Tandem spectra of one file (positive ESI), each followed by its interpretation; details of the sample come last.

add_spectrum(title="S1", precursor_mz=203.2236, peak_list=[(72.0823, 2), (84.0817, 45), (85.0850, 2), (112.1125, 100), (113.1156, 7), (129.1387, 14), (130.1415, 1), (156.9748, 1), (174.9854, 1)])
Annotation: Likely Spermine, NCCCNCCCCNCCCN (C10H26N4, [M+H]+). Much of the strong signal is not assigned to this ion. Retention time: 14 s.

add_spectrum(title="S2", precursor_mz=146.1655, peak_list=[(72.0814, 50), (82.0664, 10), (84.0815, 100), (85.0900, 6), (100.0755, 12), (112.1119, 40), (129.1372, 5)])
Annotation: Likely spermidine, NCCCCNCCCN (C7H19N3, [M+H]+). Much of the strong signal is not assigned to this ion. Retention time: 14 s.

add_spectrum(title="S3", precursor_mz=146.0811, peak_list=[(67.0432, 6), (72.0815, 3), (82.0660, 100, "C5H8N+ loss of CH2O2 + H2O"), (83.0687, 6), (84.0454, 2), (84.0812, 10, "C5H10N+ loss of CH2O3"), (85.0850, 2), (100.0760, 93, "C5H10NO+ loss of CH2O2"), (101.0791, 4), (146.0811, 16, "precursor")])
Annotation: Tentatively CN1CC(O)CC1C(=O)O (C6H11NO3, [M+H]+). Class: Carboxylic acids and derivatives. Retention time: 19 s.
Structure candidates for C6H11NO3 [M+H]+, most likely first: CN1CC(O)CC1C(=O)O (61%) | O=C(O)C1CCC(O)CN1 (7%) | (4-hydroxy-1-methylpyrrolidin-2-yl) formate, CN1CC(O)CC1OC=O (4%) | not listed (28%)

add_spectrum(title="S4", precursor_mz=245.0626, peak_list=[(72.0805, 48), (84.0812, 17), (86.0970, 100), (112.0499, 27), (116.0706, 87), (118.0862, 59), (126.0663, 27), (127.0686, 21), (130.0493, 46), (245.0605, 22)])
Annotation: Unknown. Retention time: 21 s.

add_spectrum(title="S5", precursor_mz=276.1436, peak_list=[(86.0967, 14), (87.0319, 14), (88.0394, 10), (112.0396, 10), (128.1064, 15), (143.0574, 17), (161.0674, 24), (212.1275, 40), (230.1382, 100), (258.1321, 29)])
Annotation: Ion formula C12H22NO6+; adduct and structure open. Retention time: 24 s.

add_spectrum(title="S6", precursor_mz=308.1332, peak_list=[(86.0970, 19, "C5H12N+"), (128.1070, 21, "C7H14NO+"), (132.1022, 19, "C6H14NO2+"), (152.0343, 16, "C7H6NO3+"), (164.1069, 42, "C10H14NO+"), (210.1120, 37, "C11H16NO3+ loss of CH6O5"), (226.1073, 37, "C11H16NO4+ loss of CH6O4"), (244.1173, 100), (262.1274, 24), (272.1129, 50, "C12H18NO6+ loss of 2 H2O")])
Annotation: Ion C12H22NO8+, likely [M+H]+ of C12H21NO8; structure open. Class: Carboxylic acids and derivatives. Retention time: 25 s.
Structure candidates for C12H21NO8 [M+H]+, most likely first: CC(C)CC(NC(=O)C1OC(O)C(O)C(O)C1O)C(=O)O (in silico) (17%) | CC(C)CC(NC(=O)C(O)C(O)C(O)C(O)C=O)C(=O)O (in silico) (4%) | not listed (79%)

add_spectrum(title="S7", precursor_mz=261.1439, peak_list=[(86.0969, 50, "C5H12N+"), (87.0317, 7), (128.1070, 9, "C7H14NO+"), (130.0500, 11, "C5H8NO3+"), (131.0574, 25), (132.1014, 40, "C6H14NO2+"), (182.1171, 22, "C10H16NO2+ loss of CH5NO3"), (200.1279, 100, "C10H18NO3+ loss of CH3NO2"), (228.1219, 24), (246.1326, 12)])
Annotation: Ion formula probably C11H21N2O5+. Retention time: 26 s.

add_spectrum(title="S8", precursor_mz=251.1500, peak_list=[(103.0541, 12, "C8H7+"), (110.0712, 71, "C5H8N3+"), (120.0807, 100, "C8H10N+"), (136.0763, 11, "C8H10NO+"), (166.0608, 6, "C7H8N3O2+ loss of C5H11N"), (178.1341, 24, "C10H16N3+ loss of C2H3NO2"), (195.1123, 15, "C10H15N2O2+ loss of C2H4N2"), (223.1554, 7, "C11H19N4O+ loss of CO"), (234.1235, 4, "C12H16N3O2+ loss of NH3"), (251.1496, 18, "precursor")])
Annotation: Ion C12H19N4O2+, likely [M+H]+ of C12H18N4O2; structure open. Retention time: 27 s.
Structure candidates, most likely first: Cyclo(histidyl-leucyl), CC(C)CC1NC(=O)C(Cc2cnc[nH]2)NC1=O as [M+H]+ (48%) | Histidinyl-Leucine, CC(C)CC(NC(=O)C(N)Cc1c[nH]cn1)C(=O)O as [M+H-H2O]+ (3%) | not listed (49%)

add_spectrum(title="S9", precursor_mz=280.1189, peak_list=[(91.0541, 12, "C7H7+"), (119.0488, 15, "C8H7O+"), (120.0811, 23, "C8H10N+"), (123.0792, 15), (132.0809, 8, "C9H10N+"), (136.0755, 100, "C8H10NO+"), (137.0777, 6), (214.1430, 16), (234.1118, 11), (246.1338, 8)])
Annotation: Ion C14H18NO5+, likely [M+H]+ of C14H17NO5; structure open. Class: Carboxylic acids and derivatives. Retention time: 36 s.
Structure candidates for C14H17NO5 [M+H]+, most likely first: CC(=O)CCC(=O)NC(Cc1ccc(O)cc1)C(=O)O (in silico) (10%) | not listed (90%)

add_spectrum(title="S10", precursor_mz=227.1026, peak_list=[(70.0658, 28, "C4H8N+"), (84.0453, 57, "C4H6NO+"), (116.0710, 57, "C5H10NO2+"), (120.0799, 39), (121.0825, 17), (122.0867, 19), (125.0685, 24), (133.0835, 25), (141.1014, 20), (181.0975, 100, "C9H13N2O2+ loss of CH2O2")])
Annotation: Ion C10H15N2O4+, likely [M+H]+ of C10H14N2O4; structure open. Class: Carboxylic acids and derivatives. Retention time: 37 s.

add_spectrum(title="S11", precursor_mz=395.2022, peak_list=[(86.0975, 21, "C5H12N+"), (120.0802, 31, "C8H10N+"), (132.1013, 43, "C6H14NO2+"), (138.0551, 28, "C7H8NO2+"), (152.0701, 22, "C8H10NO2+"), (184.0612, 36, "C8H10NO4+"), (215.1396, 22, "C10H19N2O3+"), (233.1488, 22), (311.1603, 100, "C15H23N2O5+ loss of CH8O4"), (341.1672, 33)])
Annotation: Ion C16H31N2O9+, likely [M+H]+ of C16H30N2O9; structure open. Class: Carboxylic acids and derivatives. Retention time: 43 s.

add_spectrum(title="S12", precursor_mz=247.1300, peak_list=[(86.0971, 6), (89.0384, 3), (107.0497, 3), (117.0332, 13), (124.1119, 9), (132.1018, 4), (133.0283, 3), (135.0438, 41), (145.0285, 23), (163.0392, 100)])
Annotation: Small ions: 124.1119 C8H14N+, 86.0971 C5H12N+. Retention time: 46 s.

add_spectrum(title="S13", precursor_mz=231.1703, peak_list=[(69.0714, 7), (70.0660, 31, "C4H8N+"), (71.0492, 4), (86.0972, 100, "C5H12N+"), (87.1006, 5), (110.0962, 2), (116.0708, 59, "C5H10NO2+"), (117.0711, 2), (163.0382, 5), (229.1555, 2)])
Annotation: Tentatively H-Ile-Val-OH, CCC(C)C(N)C(=O)NC(C(=O)O)C(C)C or a related isomer (C11H22N2O3, [M+H]+). Class: Carboxylic acids and derivatives. Retention time: 49 s.
Structure candidates for C11H22N2O3 [M+H]+, most likely first: H-Ile-Val-OH, CCC(C)C(N)C(=O)NC(C(=O)O)C(C)C (11%) | Leucylvaline, CC(C)CC(N)C(=O)NC(C(=O)O)C(C)C (9%) | not listed (80%)

add_spectrum(title="S14", precursor_mz=253.1183, peak_list=[(103.0543, 4, "C8H7+"), (107.0496, 4), (117.0338, 14, "C8H5O+"), (120.0812, 84, "C8H10N+"), (121.0849, 7), (135.0441, 31, "C8H7O2+"), (145.0287, 19, "C9H5O2+"), (163.0393, 100, "C9H7O3+ loss of C3H10N2O"), (164.0424, 8), (166.0863, 15, "C9H12NO2+ loss of C3H5NO2")])
Annotation: [M+H]+ of C12H16N2O4; probably Ser-phe, NC(CO)C(=O)NC(Cc1ccccc1)C(=O)O or a near isomer. Class: Carboxylic acids and derivatives. Retention time: 52 s.
Structure candidates for C12H16N2O4 [M+H]+, most likely first: Ser-phe, NC(CO)C(=O)NC(Cc1ccccc1)C(=O)O (44%) | not listed (56%)

add_spectrum(title="S15", precursor_mz=304.1765, peak_list=[(98.0605, 13, "C5H8NO+"), (120.0810, 14, "C8H10N+"), (172.1125, 8, "C12H14N+"), (175.0871, 12, "C10H11N2O+"), (200.1069, 17, "C13H14NO+"), (217.1336, 54, "C13H17N2O+ loss of C2H5N3O"), (218.1362, 7), (245.1281, 100, "C14H17N2O2+ loss of CH5N3"), (246.1311, 12), (304.1769, 22, "precursor")])
Annotation: [M+H]+ of C15H21N5O2; probably N=C(N)NCCCC1NC(=O)C(Cc2ccccc2)NC1=O or a near isomer. Class: Carboxylic acids and derivatives. Retention time: 54 s.
Structure candidates for C15H21N5O2 [M+H]+, most likely first: N=C(N)NCCCC1NC(=O)C(Cc2ccccc2)NC1=O (79%) | not listed (21%)

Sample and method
Source given for the study: food metagenome
Instrument: maXis
Preparation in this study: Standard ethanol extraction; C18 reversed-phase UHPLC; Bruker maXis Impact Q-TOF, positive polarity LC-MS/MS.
Sample metadata: material: grape; method: C18 RP-UHPLC, positive mode, maXis Impact; extract: ethanol
Data set: GFOP - Food - Plate12 fruit vegetable
MassIVE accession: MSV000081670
